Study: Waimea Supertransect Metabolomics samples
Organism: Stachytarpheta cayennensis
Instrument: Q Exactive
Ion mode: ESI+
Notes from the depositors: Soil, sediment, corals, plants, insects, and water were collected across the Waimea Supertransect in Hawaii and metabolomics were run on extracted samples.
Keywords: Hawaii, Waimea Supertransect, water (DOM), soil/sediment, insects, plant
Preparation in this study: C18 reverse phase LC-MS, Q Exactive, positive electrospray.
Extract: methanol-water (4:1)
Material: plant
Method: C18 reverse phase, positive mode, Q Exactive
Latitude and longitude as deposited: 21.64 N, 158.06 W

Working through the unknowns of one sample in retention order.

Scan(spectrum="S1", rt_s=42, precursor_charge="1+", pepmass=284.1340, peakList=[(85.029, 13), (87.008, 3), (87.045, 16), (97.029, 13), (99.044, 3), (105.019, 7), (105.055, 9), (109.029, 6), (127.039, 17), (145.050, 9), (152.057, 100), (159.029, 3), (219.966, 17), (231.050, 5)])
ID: Composition C10H22NO8+; not identified further. This scan alone may not settle the call.

Scan(spectrum="S2", rt_s=42, precursor_charge="1+", pepmass=340.1240, peakList=[(83.050, 41, "C5H7O+"), (85.029, 64, "C4H5O2+"), (97.065, 15, "C6H9O+"), (111.044, 30, "C6H7O2+"), (113.024, 10, "C5H5O3+"), (116.071, 100), (117.018, 18, "C4H5O4+"), (125.060, 10, "C7H9O2+"), (127.039, 8, "C6H7O3+"), (143.070, 18, "C7H11O3+"), (157.050, 63, "C7H9O4+"), (171.065, 95, "C8H11O4+"), (175.060, 17, "C7H11O5+"), (189.076, 18, "C8H13O5+")])
ID: Best ion formula, uncertain: C12H22NO10+.

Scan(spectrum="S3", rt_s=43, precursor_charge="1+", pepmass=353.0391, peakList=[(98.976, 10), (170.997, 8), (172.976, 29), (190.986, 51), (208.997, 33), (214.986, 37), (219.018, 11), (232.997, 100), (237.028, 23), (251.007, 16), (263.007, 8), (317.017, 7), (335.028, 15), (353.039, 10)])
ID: Reads as metal adduct ion.

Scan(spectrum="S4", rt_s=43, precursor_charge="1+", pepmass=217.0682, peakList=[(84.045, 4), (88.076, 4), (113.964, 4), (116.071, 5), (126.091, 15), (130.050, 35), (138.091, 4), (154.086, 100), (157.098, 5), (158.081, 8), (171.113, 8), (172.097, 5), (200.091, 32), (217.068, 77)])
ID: Best ion formula, uncertain: C7H14NaO6+. This scan alone may not settle the call. Much of the strong signal is not assigned to this ion.

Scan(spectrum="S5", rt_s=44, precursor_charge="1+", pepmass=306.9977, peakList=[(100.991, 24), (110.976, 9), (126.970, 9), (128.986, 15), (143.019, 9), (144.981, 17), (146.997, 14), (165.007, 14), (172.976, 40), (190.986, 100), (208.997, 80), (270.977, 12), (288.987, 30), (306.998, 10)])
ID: Reads as calcium adduct ion (CaC8H11O10+).

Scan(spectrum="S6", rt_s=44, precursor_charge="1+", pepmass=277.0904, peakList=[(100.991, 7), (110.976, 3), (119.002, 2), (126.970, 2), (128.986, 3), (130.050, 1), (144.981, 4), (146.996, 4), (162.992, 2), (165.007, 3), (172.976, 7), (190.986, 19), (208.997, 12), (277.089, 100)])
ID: Reads as calcium adduct ion (CaC9H21N2O3S+).

Scan(spectrum="S7", rt_s=44, precursor_charge="1+", pepmass=455.1166, peakList=[(85.029, 7, "C4H5O2+"), (112.896, 5), (113.000, 29, "C3H6KO2+"), (127.039, 6, "C6H7O3+"), (145.049, 5, "C6H9O4+"), (163.060, 7, "C6H11O5+"), (234.949, 12, "C4H4KO9+"), (248.931, 5), (261.922, 3), (321.109, 12), (350.959, 9), (363.889, 4), (447.090, 4), (455.116, 100, "C15H28KO13+ (precursor)")])
ID: Best ion formula, uncertain: C15H28KO13+. This ion alone may not settle the call.

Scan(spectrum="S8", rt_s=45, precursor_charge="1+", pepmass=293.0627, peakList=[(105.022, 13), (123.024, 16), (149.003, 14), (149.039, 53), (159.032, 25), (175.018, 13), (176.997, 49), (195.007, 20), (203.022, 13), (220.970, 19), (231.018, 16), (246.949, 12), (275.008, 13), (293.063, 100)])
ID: Reads as calcium adduct ion (CaC12H17N2O2S+).

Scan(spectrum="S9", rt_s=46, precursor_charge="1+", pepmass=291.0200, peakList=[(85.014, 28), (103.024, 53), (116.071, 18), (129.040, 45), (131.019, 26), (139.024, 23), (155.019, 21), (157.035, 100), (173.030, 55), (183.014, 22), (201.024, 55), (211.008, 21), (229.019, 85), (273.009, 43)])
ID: Formula: undetermined. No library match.

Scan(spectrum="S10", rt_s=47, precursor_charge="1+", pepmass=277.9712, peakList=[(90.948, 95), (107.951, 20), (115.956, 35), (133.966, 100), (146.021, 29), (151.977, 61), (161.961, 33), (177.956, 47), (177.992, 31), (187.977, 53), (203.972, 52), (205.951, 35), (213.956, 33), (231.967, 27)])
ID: Reads as inorganic or metal-containing ion.

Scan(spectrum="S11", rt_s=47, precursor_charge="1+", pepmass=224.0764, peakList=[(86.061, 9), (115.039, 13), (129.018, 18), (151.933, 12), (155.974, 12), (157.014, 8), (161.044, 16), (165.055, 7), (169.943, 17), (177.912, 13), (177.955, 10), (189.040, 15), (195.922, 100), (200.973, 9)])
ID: Ion C7H14NO7+, likely [M+NH4]+ of C7H10O7; structure open. Much of the strong signal is not assigned to this ion.

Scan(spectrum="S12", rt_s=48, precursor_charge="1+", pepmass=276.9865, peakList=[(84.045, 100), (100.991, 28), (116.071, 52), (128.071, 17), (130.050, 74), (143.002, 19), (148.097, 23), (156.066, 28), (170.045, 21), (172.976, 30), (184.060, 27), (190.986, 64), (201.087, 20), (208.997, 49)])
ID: Reads as calcium adduct ion (CaC7H9O9+). This scan alone may not settle the call.

Scan(spectrum="S13", rt_s=50, precursor_charge="1+", pepmass=421.0945, peakList=[(100.022, 1), (113.035, 3), (127.001, 1, "C3H4NaO4+"), (146.027, 3), (170.943, 1), (203.052, 2, "C6H12NaO6+"), (257.064, 1, "C9H14NaO7+"), (259.074, 1), (259.165, 2), (317.084, 18, "C11H18NaO9+"), (335.095, 2, "C11H20NaO10+ loss of C3H2O3"), (361.072, 1), (377.105, 22, "C13H22NaO11+ loss of CO2"), (421.095, 100, "C14H22NaO13+ (precursor)")])
ID: Ion C14H22NaO13+, likely [M+Na]+ of C14H22O13; structure open.

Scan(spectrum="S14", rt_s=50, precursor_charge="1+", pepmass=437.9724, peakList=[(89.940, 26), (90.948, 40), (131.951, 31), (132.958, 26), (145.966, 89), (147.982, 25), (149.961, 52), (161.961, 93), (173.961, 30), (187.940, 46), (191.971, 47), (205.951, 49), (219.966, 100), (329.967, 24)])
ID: Reads as inorganic or metal-containing ion.

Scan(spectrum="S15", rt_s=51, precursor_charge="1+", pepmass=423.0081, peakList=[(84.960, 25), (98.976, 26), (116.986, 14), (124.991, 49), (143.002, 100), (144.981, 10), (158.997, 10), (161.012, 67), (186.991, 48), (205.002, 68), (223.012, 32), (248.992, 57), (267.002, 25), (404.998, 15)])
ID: Reads as metal adduct ion.
